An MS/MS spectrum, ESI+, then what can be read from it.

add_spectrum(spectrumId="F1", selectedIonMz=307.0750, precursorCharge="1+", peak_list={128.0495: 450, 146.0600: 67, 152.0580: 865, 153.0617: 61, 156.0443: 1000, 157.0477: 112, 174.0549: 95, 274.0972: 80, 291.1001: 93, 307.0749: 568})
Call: Small ions: 146.0600 C9H8NO+, 128.0495 C9H6N+. Retention 9.6 min.

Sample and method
Source given for the study: environmental samples
Mass spectrometer: Q Exactive HF
Preparation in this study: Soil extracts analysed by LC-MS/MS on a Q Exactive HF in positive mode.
This injection: method: positive mode LC-MS/MS, Q Exactive HF; setting: forest; material: forest soil
Title: Tuebingen Forest Soil Meta-Metabolome
